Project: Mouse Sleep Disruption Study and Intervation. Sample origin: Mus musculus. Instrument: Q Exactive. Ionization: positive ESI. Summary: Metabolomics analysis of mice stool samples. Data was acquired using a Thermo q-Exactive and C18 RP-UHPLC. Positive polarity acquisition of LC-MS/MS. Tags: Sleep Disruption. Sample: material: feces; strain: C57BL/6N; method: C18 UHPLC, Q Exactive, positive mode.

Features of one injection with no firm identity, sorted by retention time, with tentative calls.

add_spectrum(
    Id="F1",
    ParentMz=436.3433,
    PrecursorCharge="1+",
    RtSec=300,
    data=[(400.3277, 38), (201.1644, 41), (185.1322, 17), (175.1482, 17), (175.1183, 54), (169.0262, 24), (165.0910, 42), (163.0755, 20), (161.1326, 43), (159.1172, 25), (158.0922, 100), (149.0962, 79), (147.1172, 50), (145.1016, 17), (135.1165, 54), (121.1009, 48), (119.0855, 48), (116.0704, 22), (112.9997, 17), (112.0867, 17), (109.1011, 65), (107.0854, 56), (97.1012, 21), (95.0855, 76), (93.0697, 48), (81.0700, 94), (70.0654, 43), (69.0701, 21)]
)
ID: Best ion formula, uncertain: C26H46NO4+. This scan alone may not settle the call. (p = 0.89).
Annotated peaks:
  m/z 201.1644 C15H21+
  m/z 185.1322 C14H17+
  m/z 175.1482 C13H19+
  m/z 165.0910 C10H13O2+
  m/z 163.0755 C10H11O2+
  m/z 161.1326 C12H17+
  m/z 159.1172 C12H15+
  m/z 149.0962 C10H13O+
  m/z 147.1172 C11H15+
  m/z 145.1016 C11H13+
  m/z 135.1165 C10H15+
  m/z 121.1009 C9H13+
  m/z 119.0855 C9H11+
  m/z 109.1011 C8H13+
  m/z 107.0854 C8H11+
  m/z 97.1012 C7H13+
  m/z 95.0855 C7H11+
  m/z 93.0697 C7H9+
  m/z 81.0700 C6H9+
  m/z 69.0701 C5H9+

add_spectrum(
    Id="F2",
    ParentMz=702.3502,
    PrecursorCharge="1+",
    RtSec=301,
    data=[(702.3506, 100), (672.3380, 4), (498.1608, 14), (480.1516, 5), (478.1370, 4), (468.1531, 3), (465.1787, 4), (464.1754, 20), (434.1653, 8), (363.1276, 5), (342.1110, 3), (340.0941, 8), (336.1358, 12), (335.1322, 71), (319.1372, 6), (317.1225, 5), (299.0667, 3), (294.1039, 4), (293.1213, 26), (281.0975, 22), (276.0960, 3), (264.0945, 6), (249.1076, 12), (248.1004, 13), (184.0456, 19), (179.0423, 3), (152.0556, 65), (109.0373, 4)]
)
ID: Ion C33H53N5NaO8S+, likely [M+Na]+ of C33H53N5O8S; structure open. (p = 0.76).
Annotated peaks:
  m/z 702.3506 C33H53N5NaO8S+ precursor
  m/z 672.3380 C32H51N5NaO7S+ (CH2O lost)
  m/z 480.1516 C18H27N5NaO7S+
  m/z 249.1076 C9H17N2O6+
  m/z 248.1004 C10H15N3NaO3+
  m/z 152.0556 C4H10NO5+
  m/z 109.0373 C3H6N2NaO+

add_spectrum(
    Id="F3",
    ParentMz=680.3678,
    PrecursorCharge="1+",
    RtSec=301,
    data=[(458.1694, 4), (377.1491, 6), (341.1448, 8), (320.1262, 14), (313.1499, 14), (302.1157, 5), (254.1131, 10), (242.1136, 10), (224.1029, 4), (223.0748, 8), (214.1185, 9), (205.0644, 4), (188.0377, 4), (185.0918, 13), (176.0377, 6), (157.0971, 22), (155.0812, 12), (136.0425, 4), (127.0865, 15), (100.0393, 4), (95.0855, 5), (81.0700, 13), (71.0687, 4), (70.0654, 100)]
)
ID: Ion C33H54N5O8S+, likely [M+H]+ of C33H53N5O8S; structure open. This ion alone may not settle the call. (p = 0.71).
Annotated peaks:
  m/z 458.1694 C18H28N5O7S+
  m/z 377.1491 C14H25N4O6S+
  m/z 320.1262 C12H22N3O5S+
  m/z 313.1499 C13H21N4O5+
  m/z 302.1157 C12H20N3O4S+
  m/z 254.1131 C11H16N3O4+
  m/z 242.1136 C10H16N3O4+
  m/z 214.1185 C9H16N3O3+
  m/z 188.0377 C7H10NO3S+
  m/z 185.0918 C8H13N2O3+
  m/z 176.0377 C6H10NO3S+
  m/z 157.0971 C7H13N2O2+
  m/z 155.0812 C7H11N2O2+
  m/z 127.0865 C6H11N2O+
  m/z 95.0855 C7H11+
  m/z 81.0700 C6H9+
  m/z 70.0654 C4H8N+

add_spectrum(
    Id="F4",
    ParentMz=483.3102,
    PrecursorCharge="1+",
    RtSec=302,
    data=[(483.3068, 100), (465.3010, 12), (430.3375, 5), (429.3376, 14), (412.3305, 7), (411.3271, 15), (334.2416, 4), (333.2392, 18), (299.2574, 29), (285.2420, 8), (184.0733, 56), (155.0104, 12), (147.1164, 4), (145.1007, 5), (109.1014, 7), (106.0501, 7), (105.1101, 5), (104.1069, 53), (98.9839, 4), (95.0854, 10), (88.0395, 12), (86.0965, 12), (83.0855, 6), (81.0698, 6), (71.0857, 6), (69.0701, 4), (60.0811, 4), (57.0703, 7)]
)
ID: Losses from the precursor: H2O to 465.3010. By mass alone: 147.1164 C11H15+, 145.1007 C11H13+, 109.1014 C8H13+, 106.0501 C3H8NO3+, 104.1069 C5H14NO+, 95.0854 C7H11+, 88.0395 C3H6NO2+, 86.0965 C5H12N+, 83.0855 C6H11+, 81.0698 C6H9+, 71.0857 C5H11+, 69.0701 C5H9+, 60.0811 C3H10N+, 57.0703 C4H9+.

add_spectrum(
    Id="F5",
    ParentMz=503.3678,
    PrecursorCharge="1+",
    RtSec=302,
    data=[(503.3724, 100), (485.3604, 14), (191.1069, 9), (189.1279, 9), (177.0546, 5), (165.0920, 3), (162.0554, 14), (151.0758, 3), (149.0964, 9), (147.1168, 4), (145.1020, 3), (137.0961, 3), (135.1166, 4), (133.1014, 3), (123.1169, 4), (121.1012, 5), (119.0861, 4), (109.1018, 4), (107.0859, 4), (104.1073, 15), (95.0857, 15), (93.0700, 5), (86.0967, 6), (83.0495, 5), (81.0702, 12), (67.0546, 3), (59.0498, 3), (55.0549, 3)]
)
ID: Candidate ion formulas, none certain: C26H51N2O7+, score 0.81. The first would be C26H50N2O7 as [M+H]+. Assuming C26H51N2O7+: fragment formulas: 485.3604 C26H49N2O6+, 191.1069 C12H15O2+, 189.1279 C13H17O+, 177.0546 C10H9O3+, 162.0554 C9H8NO2+, 151.0758 C9H11O2+, 149.0964 C10H13O+, 147.1168 C11H15+, 145.1020 C11H13+, 137.0961 C9H13O+, 135.1166 C10H15+, 133.1014 C10H13+, 123.1169 C9H15+, 121.1012 C9H13+, 119.0861 C9H11+, 109.1018 C8H13+, 107.0859 C8H11+, 104.1073 C5H14NO+, 95.0857 C7H11+, 93.0700 C7H9+, 86.0967 C5H12N+, 83.0495 C5H7O+, 81.0702 C6H9+, 67.0546 C5H7+, 59.0498 C3H7O+, 55.0549 C4H7+.

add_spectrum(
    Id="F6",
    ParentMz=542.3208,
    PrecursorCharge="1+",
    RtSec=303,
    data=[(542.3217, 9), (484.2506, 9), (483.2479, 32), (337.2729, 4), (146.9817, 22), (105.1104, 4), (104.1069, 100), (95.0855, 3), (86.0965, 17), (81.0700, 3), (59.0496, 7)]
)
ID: Ion C26H50NNaO7P+, likely [M+Na]+ of C26H50NO7P; structure open. (p = 0.96).
Annotated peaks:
  m/z 542.3217 C26H50NNaO7P+ precursor
  m/z 483.2479 C23H41NaO7P+ (C3H9N lost)
  m/z 146.9817 C2H5NaO4P+
  m/z 104.1069 C5H14NO+
  m/z 86.0965 C5H12N+
  m/z 59.0496 C3H7O+

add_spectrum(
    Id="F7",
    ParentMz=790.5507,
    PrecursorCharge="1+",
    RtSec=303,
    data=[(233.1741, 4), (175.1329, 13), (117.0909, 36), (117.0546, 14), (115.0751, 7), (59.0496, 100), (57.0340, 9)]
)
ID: Best ion formula, uncertain: C38H80NO15+. This spectrum alone may not be enough to confirm it. (p = 0.53).
Annotated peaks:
  m/z 175.1329 C9H19O3+
  m/z 117.0909 C6H13O2+
  m/z 117.0546 C5H9O3+
  m/z 115.0751 C6H11O2+
  m/z 59.0496 C3H7O+
  m/z 57.0340 C3H5O+

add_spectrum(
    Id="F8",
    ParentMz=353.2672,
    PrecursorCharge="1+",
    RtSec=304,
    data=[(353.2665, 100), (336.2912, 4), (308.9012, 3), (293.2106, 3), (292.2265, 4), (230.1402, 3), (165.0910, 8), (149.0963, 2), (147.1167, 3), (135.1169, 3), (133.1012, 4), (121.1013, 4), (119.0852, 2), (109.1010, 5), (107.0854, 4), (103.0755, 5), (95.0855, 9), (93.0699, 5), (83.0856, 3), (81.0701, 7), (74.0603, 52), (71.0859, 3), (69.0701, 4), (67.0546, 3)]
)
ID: Best ion formula, uncertain: C19H38NaO4+.

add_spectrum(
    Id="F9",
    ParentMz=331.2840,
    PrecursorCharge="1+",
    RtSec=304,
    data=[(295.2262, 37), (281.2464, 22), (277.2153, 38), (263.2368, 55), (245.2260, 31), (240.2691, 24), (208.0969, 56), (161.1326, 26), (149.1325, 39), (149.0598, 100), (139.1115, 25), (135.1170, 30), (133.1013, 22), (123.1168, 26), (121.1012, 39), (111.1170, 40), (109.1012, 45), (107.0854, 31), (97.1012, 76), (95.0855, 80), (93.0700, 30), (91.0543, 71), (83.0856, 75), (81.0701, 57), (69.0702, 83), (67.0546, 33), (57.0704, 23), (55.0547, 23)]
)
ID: Ion C19H39O4+, likely [M+H]+ of C19H38O4; structure open. (p = 0.97).
Annotated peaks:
  m/z 281.2464 C18H33O2+ (CH6O2 lost)
  m/z 263.2368 C18H31O+ (CH8O3 lost)
  m/z 245.2260 C18H29+ (CH10O4 lost)
  m/z 161.1326 C12H17+ (C7H22O4 lost)
  m/z 149.1325 C11H17+ (C8H22O4 lost)
  m/z 139.1115 C9H15O+ (C10H24O3 lost)
  m/z 135.1170 C10H15+ (C9H24O4 lost)
  m/z 133.1013 C10H13+ (C9H26O4 lost)
  m/z 123.1168 C9H15+
  m/z 121.1012 C9H13+
  m/z 111.1170 C8H15+
  m/z 109.1012 C8H13+
  m/z 107.0854 C8H11+
  m/z 97.1012 C7H13+
  m/z 95.0855 C7H11+
  m/z 93.0700 C7H9+
  m/z 91.0543 C7H7+
  m/z 83.0856 C6H11+
  m/z 81.0701 C6H9+
  m/z 69.0702 C5H9+
  m/z 67.0546 C5H7+
  m/z 57.0704 C4H9+
  m/z 55.0547 C4H7+
Ranked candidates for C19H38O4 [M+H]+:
  methyl 9,18-dihydroxyoctadecanoate, COC(=O)CCCCCCCC(O)CCCCCCCCCO 13%
  methyl 10,18-dihydroxyoctadecanoate, COC(=O)CCCCCCCCC(O)CCCCCCCCO 13%
  methyl 9,10-dihydroxyoctadecanoate, CCCCCCCCC(O)C(O)CCCCCCCC(=O)OC 4%
  other 70%

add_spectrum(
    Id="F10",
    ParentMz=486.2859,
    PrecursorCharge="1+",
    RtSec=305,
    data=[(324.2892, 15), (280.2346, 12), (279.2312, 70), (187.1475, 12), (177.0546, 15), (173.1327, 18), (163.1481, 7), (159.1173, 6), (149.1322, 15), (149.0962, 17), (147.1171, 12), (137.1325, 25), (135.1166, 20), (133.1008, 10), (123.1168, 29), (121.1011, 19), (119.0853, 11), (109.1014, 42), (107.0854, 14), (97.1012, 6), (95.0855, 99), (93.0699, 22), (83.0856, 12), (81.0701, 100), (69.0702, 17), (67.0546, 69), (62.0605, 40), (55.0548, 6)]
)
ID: Best ion formula, uncertain: C28H40NO6+. (p = 0.59).
Annotated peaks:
  m/z 279.2312 C18H31O2+
  m/z 187.1475 C14H19+
  m/z 177.0546 C10H9O3+
  m/z 173.1327 C13H17+
  m/z 163.1481 C12H19+
  m/z 159.1173 C12H15+
  m/z 149.1322 C11H17+
  m/z 149.0962 C10H13O+
  m/z 147.1171 C11H15+
  m/z 137.1325 C10H17+
  m/z 135.1166 C10H15+
  m/z 133.1008 C10H13+
  m/z 123.1168 C9H15+
  m/z 121.1011 C9H13+
  m/z 119.0853 C9H11+
  m/z 109.1014 C8H13+
  m/z 107.0854 C8H11+
  m/z 97.1012 C7H13+
  m/z 95.0855 C7H11+
  m/z 93.0699 C7H9+
  m/z 83.0856 C6H11+
  m/z 81.0701 C6H9+
  m/z 69.0702 C5H9+
  m/z 67.0546 C5H7+
  m/z 62.0605 C2H8NO+
  m/z 55.0548 C4H7+

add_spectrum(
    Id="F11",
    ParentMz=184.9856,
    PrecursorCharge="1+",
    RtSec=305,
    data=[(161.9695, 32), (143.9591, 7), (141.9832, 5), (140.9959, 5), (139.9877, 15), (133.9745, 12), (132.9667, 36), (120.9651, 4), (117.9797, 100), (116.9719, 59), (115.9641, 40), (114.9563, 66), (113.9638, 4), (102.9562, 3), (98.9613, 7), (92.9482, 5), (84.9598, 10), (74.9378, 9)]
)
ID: Reads as inorganic or metal-containing ion. (p = 0.80)

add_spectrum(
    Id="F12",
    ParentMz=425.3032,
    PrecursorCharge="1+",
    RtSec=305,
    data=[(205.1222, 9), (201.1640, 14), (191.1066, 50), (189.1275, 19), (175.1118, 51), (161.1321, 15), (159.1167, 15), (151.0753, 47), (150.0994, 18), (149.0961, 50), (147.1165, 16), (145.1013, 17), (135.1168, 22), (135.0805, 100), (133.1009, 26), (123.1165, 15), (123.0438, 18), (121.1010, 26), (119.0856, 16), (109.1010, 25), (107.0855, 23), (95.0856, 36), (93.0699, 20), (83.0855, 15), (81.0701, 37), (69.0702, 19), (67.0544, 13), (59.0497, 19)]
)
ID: Best ion formula, uncertain: C28H41O3+. Possibly formed in the source. (p = 0.86).
Annotated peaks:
  m/z 205.1222 C13H17O2+
  m/z 201.1640 C15H21+
  m/z 191.1066 C12H15O2+
  m/z 189.1275 C13H17O+
  m/z 175.1118 C12H15O+
  m/z 161.1321 C12H17+
  m/z 159.1167 C12H15+
  m/z 151.0753 C9H11O2+
  m/z 149.0961 C10H13O+
  m/z 147.1165 C11H15+
  m/z 145.1013 C11H13+
  m/z 135.1168 C10H15+
  m/z 135.0805 C9H11O+
  m/z 133.1009 C10H13+
  m/z 123.1165 C9H15+
  m/z 123.0438 C7H7O2+
  m/z 121.1010 C9H13+
  m/z 119.0856 C9H11+
  m/z 109.1010 C8H13+
  m/z 107.0855 C8H11+
  m/z 95.0856 C7H11+
  m/z 93.0699 C7H9+
  m/z 83.0855 C6H11+
  m/z 81.0701 C6H9+
  m/z 69.0702 C5H9+
  m/z 67.0544 C5H7+
  m/z 59.0497 C3H7O+

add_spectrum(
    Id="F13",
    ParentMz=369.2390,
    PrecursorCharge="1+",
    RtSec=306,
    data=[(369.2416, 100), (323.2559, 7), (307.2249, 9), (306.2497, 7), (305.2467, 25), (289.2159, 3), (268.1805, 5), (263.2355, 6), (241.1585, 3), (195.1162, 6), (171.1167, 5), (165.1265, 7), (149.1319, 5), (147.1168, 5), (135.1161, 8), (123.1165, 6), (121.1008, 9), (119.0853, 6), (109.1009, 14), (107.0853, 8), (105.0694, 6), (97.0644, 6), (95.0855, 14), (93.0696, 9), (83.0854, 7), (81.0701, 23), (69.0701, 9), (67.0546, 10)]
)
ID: The ion is C24H33O3+. (p = 0.99).
Annotated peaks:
  m/z 369.2416 C24H33O3+ precursor
  m/z 289.2159 C19H29O2+ (C5H4O lost)
  m/z 241.1585 C17H21O+ (C7H12O2 lost)
  m/z 195.1162 C15H15+ (C9H18O3 lost)
  m/z 171.1167 C13H15+ (C11H18O3 lost)
  m/z 165.1265 C11H17O+
  m/z 149.1319 C11H17+
  m/z 147.1168 C11H15+
  m/z 135.1161 C10H15+
  m/z 123.1165 C9H15+
  m/z 121.1008 C9H13+
  m/z 119.0853 C9H11+
  m/z 109.1009 C8H13+
  m/z 107.0853 C8H11+
  m/z 105.0694 C8H9+
  m/z 97.0644 C6H9O+
  m/z 95.0855 C7H11+
  m/z 93.0696 C7H9+
  m/z 83.0854 C6H11+
  m/z 81.0701 C6H9+
  m/z 69.0701 C5H9+
  m/z 67.0546 C5H7+

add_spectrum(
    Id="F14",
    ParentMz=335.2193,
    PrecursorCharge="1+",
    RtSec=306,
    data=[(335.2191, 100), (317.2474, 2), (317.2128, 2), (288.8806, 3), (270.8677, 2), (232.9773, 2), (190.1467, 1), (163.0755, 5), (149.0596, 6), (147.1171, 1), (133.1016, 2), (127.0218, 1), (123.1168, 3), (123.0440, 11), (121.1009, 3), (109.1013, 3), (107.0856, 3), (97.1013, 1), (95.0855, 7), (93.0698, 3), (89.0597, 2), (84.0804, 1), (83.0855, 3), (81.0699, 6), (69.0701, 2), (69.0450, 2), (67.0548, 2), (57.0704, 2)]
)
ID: By mass alone: 133.1016 C10H13+, 123.1168 C9H15+, 121.1009 C9H13+, 109.1013 C8H13+, 107.0856 C8H11+, 97.1013 C7H13+, 95.0855 C7H11+, 93.0698 C7H9+, 89.0597 C4H9O2+, 84.0804 C5H10N+, 83.0855 C6H11+, 81.0699 C6H9+, 69.0701 C5H9+, 69.0450 C3H5N2+, 67.0548 C5H7+, 57.0704 C4H9+.

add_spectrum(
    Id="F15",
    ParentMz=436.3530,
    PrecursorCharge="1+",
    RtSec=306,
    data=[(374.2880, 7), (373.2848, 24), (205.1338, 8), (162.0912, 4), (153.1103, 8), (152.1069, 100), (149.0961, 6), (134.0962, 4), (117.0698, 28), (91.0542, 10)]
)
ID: Ion C25H46N3O3+, likely [M+NH4]+ of C25H42N2O3; structure open. (p = 0.72).
Annotated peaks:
  m/z 373.2848 C23H37N2O2+ (C2H9NO lost)
  m/z 205.1338 C12H17N2O+
  m/z 162.0912 C10H12NO+
  m/z 152.1069 C9H14NO+
  m/z 149.0961 C10H13O+
  m/z 134.0962 C9H12N+
  m/z 117.0698 C9H9+
  m/z 91.0542 C7H7+

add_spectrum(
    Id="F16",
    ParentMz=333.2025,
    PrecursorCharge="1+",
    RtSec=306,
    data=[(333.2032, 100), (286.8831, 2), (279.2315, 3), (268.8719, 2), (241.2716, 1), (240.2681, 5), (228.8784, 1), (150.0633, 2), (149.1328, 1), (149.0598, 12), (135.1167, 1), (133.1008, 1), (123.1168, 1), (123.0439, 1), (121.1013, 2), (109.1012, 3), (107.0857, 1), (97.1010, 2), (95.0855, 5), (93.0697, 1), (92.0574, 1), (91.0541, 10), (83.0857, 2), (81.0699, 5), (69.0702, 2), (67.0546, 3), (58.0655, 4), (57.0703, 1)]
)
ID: Best ion formula, uncertain: C18H30NaO4+. (p = 0.58).
Annotated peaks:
  m/z 333.2032 C18H30NaO4+ precursor
  m/z 149.1328 C11H17+ (C7H13NaO4 lost)
  m/z 149.0598 C9H9O2+ (C9H21NaO2 lost)
  m/z 135.1167 C10H15+ (C8H15NaO4 lost)
  m/z 133.1008 C10H13+
  m/z 123.1168 C9H15+
  m/z 123.0439 C7H7O2+
  m/z 121.1013 C9H13+
  m/z 109.1012 C8H13+
  m/z 107.0857 C8H11+
  m/z 97.1010 C7H13+
  m/z 95.0855 C7H11+
  m/z 93.0697 C7H9+
  m/z 91.0541 C7H7+
  m/z 83.0857 C6H11+
  m/z 81.0699 C6H9+
  m/z 69.0702 C5H9+
  m/z 67.0546 C5H7+
  m/z 57.0703 C4H9+

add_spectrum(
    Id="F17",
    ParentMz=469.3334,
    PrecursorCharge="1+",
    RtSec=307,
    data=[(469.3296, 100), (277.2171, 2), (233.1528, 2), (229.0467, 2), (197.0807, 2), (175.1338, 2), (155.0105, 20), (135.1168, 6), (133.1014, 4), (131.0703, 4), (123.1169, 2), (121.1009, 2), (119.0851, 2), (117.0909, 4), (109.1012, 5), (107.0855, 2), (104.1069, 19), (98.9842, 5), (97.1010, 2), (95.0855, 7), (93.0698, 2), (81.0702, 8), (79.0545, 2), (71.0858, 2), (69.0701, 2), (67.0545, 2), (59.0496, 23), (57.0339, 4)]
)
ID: Best ion formula, uncertain: C30H45O4+. This scan alone may not settle the call. (p = 0.83).
Annotated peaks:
  m/z 469.3296 C30H45O4+ precursor
  m/z 277.2171 C18H29O2+ (C12H16O2 lost)
  m/z 233.1528 C15H21O2+
  m/z 197.0807 C10H13O4+
  m/z 175.1338 C9H19O3+
  m/z 135.1168 C10H15+
  m/z 133.1014 C10H13+
  m/z 131.0703 C6H11O3+
  m/z 123.1169 C9H15+
  m/z 121.1009 C9H13+
  m/z 119.0851 C9H11+
  m/z 117.0909 C6H13O2+
  m/z 109.1012 C8H13+
  m/z 107.0855 C8H11+
  m/z 97.1010 C7H13+
  m/z 95.0855 C7H11+
  m/z 93.0698 C7H9+
  m/z 81.0702 C6H9+
  m/z 79.0545 C6H7+
  m/z 71.0858 C5H11+
  m/z 69.0701 C5H9+
  m/z 67.0545 C5H7+
  m/z 59.0496 C3H7O+
  m/z 57.0339 C3H5O+

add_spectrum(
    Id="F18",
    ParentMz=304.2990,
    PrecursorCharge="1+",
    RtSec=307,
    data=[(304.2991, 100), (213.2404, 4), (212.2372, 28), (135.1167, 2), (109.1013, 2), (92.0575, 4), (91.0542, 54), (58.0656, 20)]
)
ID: [M]+ of C21H38N; probably Benzododecinium, CCCCCCCCCCCC[N+](C)(C)Cc1ccccc1 or a near isomer. (p = 0.82).
Annotated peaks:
  m/z 304.2991 C21H38N+ precursor
  m/z 212.2372 C14H30N+ (C7H8 lost)
  m/z 91.0542 C7H7+
  m/z 58.0656 C3H8N+
Ranked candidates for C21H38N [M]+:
  Benzododecinium, CCCCCCCCCCCC[N+](C)(C)Cc1ccccc1 82%
  other 18%

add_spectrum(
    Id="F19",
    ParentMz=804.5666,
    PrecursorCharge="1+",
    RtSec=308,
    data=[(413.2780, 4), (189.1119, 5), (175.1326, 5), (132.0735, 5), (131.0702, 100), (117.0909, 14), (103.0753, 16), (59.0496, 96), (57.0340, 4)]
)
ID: Best ion formula, uncertain: C39H82NO15+. (p = 0.69).
Annotated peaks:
  m/z 189.1119 C9H17O4+
  m/z 175.1326 C9H19O3+
  m/z 131.0702 C6H11O3+
  m/z 117.0909 C6H13O2+
  m/z 103.0753 C5H11O2+
  m/z 59.0496 C3H7O+
Ranked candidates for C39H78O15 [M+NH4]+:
  CC(O)COC(C)COC(C)COC(C)COC(C)COC(C)COC(C)COC(C)COC(C)COC(C)COC(C)COC(C)COC(C)C(=O)O (in silico) 11%
  CC(O)COC(C)COC(C)COC(C)COC(C)COC(C)COC(C)COC(C)COC(C)COC(C)COC(C)COC(C)COCCC(=O)O 6%
  other 83%
